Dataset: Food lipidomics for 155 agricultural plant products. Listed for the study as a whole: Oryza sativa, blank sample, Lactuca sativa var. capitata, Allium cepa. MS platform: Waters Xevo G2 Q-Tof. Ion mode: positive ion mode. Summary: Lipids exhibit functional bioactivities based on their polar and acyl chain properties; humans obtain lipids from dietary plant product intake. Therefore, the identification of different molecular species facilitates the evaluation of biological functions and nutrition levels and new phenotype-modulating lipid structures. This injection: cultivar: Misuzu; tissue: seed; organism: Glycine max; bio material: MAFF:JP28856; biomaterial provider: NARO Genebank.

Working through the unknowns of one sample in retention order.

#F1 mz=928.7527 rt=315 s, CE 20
875.729 : 100 C54H99O8+
875.695 : 86
876.713 : 84 C56H94NO6+
593.456 : 22
878.721 : 22 C56H96NO6+
876.669 : 21
877.707 : 21
614.492 : 18
597.493 : 18 C39H65O4+
214.158 : 17 C15H20N+
Call: Ion formula probably C57H102NO8+. This scan alone may not settle the call. Confidence 0.78.

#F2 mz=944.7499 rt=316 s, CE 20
599.494 : 100
601.509 : 30
263.242 : 30
611.443 : 25
629.466 : 23
628.469 : 20
617.475 : 19 C38H65O6+
613.485 : 19 C39H65O5+
629.493 : 18
600.503 : 18 C38H66NO4+
Call: Ion formula probably C57H102NO9+. This scan alone may not settle the call. Confidence 0.76.

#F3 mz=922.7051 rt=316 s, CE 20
609.456 : 100 C39H61O5+
595.481 : 70
610.463 : 47
596.475 : 46
205.121 : 39
887.716 : 35
609.423 : 33
612.455 : 33
597.481 : 33
870.654 : 29
Call: Ion formula C57H96NO8+; adduct and structure open. Likely class: Glycerolipids. This scan alone may not settle the call. Confidence 0.97.

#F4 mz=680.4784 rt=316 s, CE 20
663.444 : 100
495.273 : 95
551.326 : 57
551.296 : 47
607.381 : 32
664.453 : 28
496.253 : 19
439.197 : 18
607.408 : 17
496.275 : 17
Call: Ion formula C42H67NO4P+; adduct and structure open. This ion alone may not settle the call.

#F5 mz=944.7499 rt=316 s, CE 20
599.497 : 100
531.405 : 81 C33H55O5+
629.460 : 55 C35H65O9+
601.512 : 51
613.482 : 43 C39H65O5+
891.699 : 42
393.193 : 39 C21H29O7+
630.463 : 36 C34H64NO9+
909.686 : 34
627.422 : 33
Call: Ion formula probably C57H102NO9+. This scan alone may not settle the call. Confidence 0.76.

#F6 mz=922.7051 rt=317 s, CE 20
609.425 : 100
611.469 : 51 C39H63O5+
597.495 : 45
595.481 : 44
871.709 : 38
871.671 : 37
609.477 : 37
889.675 : 36
257.189 : 28 C18H25O+
275.201 : 21 C18H27O2+
Call: Ion formula C57H96NO8+; adduct and structure open. Likely class: Glycerolipids. This scan alone may not settle the call. Confidence 0.97.

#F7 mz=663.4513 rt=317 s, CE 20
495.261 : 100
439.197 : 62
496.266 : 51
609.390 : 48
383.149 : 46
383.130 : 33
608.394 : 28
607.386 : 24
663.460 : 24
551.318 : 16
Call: Ion formula C42H64O4P+; adduct and structure open. Some main peaks are unassigned, so the spectrum may be mixed.

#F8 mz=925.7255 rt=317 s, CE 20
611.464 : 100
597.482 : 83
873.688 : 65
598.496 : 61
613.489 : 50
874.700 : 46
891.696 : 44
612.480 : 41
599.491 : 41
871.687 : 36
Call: Ion formula probably C57H98NO8+. Likely class: Glycerolipids. The selected precursor is its M+1 isotope peak. Confidence 0.86.

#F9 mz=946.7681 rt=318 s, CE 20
531.402 : 100 C33H55O5+
599.513 : 95
613.487 : 95 C39H65O5+
491.372 : 69
600.511 : 66
615.501 : 66 C39H67O5+
489.350 : 62 C37H45+
599.486 : 53 C35H67O7+
811.643 : 52
910.697 : 50
Call: Ion formula probably C57H104NO9+. Confidence 0.54.

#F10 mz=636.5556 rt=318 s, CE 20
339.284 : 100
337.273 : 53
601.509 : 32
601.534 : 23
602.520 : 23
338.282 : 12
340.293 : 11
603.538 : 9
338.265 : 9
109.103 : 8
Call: Ion formula C39H74NO5+; adduct and structure open. This scan alone may not settle the call. Some main peaks are unassigned, so the spectrum may be mixed.

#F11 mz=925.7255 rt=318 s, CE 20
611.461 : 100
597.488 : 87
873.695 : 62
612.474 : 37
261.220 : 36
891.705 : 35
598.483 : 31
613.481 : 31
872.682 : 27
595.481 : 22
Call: Ion formula probably C57H98NO8+. Likely class: Glycerolipids. The selected precursor is its M+1 isotope peak. Confidence 0.87.

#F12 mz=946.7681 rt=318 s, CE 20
599.502 : 100 C39H67O4+
531.403 : 87 C33H55O5+
893.716 : 70
613.480 : 44 C39H65O5+
615.502 : 33 C39H67O5+
491.378 : 33
811.634 : 30
602.519 : 29 C38H68NO4+
277.214 : 29
628.455 : 27
Call: Ion formula probably C57H104NO9+. Confidence 0.54.

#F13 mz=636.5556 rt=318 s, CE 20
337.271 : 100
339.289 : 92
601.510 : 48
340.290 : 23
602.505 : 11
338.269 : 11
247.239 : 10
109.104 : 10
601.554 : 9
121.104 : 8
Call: Ion formula C39H74NO5+; adduct and structure open. This scan alone may not settle the call.

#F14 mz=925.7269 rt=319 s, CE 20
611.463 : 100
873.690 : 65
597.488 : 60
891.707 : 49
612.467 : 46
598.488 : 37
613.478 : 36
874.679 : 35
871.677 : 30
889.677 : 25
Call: Ion formula C57H98NO8+; adduct and structure open. Likely class: Glycerolipids. The selected precursor is its M+1 isotope peak. Confidence 0.95.

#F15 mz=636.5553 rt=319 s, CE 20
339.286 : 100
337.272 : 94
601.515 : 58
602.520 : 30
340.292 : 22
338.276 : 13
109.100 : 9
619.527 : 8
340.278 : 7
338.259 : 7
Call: Ion formula C39H74NO5+; adduct and structure open. This scan alone may not settle the call.
